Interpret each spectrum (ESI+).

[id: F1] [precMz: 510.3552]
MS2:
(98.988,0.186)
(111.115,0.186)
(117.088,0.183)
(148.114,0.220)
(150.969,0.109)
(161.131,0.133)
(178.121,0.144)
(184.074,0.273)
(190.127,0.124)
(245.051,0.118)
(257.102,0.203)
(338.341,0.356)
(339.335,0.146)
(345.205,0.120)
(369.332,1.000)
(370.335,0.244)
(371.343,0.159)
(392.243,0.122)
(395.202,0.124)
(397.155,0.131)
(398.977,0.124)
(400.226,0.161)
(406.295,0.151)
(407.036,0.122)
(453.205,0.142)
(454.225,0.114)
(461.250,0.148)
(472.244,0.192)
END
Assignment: The ion is C25H53NO7P+. tR 486 s.

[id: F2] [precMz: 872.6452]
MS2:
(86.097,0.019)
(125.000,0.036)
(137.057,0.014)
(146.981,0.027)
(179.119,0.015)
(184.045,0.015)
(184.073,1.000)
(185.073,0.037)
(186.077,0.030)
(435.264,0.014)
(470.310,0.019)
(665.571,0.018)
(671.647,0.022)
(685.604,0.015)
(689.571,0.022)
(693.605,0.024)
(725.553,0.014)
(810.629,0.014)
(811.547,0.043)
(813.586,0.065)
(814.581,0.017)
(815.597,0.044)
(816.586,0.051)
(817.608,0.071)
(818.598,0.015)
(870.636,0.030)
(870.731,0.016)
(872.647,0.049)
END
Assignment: Tentative composition C50H92NNaO7P+. Likely class: Glycerophospholipids. Another ion of the same compound would help confirm this. Estimated probability 0.85. tR 535 s.
Peak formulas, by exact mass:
872.647 = C50H92NNaO7P+ (precursor)
817.608 = C49H86O7P+ loss of CH6NNa
816.586 = C46H84NNaO7P+ loss of C4H8

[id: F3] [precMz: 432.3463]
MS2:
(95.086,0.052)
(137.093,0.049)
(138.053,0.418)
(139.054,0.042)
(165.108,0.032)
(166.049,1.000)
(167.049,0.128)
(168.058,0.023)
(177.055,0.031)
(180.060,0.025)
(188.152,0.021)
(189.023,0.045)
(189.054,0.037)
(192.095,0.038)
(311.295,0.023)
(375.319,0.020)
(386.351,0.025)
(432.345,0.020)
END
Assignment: Tentative composition C27H46NO3+. Estimated probability 0.78. tR 564 s.
Peak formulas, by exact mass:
432.345 = C27H46NO3+ (precursor)
167.049 = C12H7O+
166.049 = C8H8NO3+
138.053 = C7H8NO2+

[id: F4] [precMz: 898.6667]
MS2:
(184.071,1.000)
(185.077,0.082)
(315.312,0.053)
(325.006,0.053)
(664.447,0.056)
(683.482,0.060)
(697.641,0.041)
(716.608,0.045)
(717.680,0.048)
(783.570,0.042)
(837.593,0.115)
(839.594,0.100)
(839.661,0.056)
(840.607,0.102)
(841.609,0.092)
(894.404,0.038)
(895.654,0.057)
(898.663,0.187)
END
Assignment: Tentative composition C54H93NO7P+. Estimated probability 0.77. tR 598 s.
Peak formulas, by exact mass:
898.663 = C54H93NO7P+ (precursor)
839.661 = C53H92O5P+ loss of CHNO2
837.593 = C51H84NO6P+•
697.641 = C47H85O3+

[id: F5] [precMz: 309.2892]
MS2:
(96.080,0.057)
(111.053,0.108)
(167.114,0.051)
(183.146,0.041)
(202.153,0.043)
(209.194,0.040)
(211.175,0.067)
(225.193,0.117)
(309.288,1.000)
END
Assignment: Tentative composition C19H37N2O+. tR 531 s.

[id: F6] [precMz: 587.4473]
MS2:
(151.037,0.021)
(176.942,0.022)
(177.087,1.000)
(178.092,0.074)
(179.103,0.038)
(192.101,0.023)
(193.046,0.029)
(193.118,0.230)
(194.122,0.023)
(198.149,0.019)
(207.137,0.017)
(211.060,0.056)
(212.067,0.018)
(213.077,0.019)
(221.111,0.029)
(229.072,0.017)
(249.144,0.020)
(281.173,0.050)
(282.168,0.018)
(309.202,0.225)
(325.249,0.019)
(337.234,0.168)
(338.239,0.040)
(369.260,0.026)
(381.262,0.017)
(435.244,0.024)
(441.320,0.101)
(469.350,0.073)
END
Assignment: No confident match or formula. tR 610 s.

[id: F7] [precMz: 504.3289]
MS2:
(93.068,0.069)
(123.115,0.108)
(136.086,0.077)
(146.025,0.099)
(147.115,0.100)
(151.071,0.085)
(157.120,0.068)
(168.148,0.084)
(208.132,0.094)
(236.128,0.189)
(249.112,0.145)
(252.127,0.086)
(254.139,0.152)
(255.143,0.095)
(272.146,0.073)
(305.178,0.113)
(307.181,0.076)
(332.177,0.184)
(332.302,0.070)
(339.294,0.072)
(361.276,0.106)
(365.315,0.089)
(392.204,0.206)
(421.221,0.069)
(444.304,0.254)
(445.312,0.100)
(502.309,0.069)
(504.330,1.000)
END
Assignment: Mass differences fit C2H4O2 to 444.304. By mass alone: 168.148 C9H18N3+, 147.115 C11H15+, 136.086 C7H10N3+, 123.115 C9H15+, 93.068 C7H9+. tR 523 s.

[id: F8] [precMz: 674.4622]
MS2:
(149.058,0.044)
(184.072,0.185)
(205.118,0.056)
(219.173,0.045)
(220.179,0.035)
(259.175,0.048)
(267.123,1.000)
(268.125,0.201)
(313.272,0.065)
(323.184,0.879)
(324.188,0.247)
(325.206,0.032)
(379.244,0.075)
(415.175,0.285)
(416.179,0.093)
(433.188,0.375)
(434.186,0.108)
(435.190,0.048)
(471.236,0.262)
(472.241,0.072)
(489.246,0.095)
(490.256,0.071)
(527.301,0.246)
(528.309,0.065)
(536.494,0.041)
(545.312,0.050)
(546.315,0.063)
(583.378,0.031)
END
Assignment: Tentative composition C39H64NO8+. Likely class: Benzene and substituted derivatives. A better scan would help confirm this. Estimated probability 0.85. tR 510 s.
Peak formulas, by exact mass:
489.246 = C27H37O8+ loss of C12H27N
379.244 = C22H35O5+
323.184 = C18H27O5+
313.272 = C19H37O3+
267.123 = C17H17NO2+•
219.173 = C15H23O+
149.058 = C9H9O2+

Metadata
Organism or sample type: Homo sapiens
Mass spectrometer: maXis
Run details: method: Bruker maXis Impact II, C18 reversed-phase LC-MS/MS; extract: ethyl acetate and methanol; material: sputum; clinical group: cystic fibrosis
Project: Longitudinal CF Sputum Samples
Keywords: Cystic Fibrosis
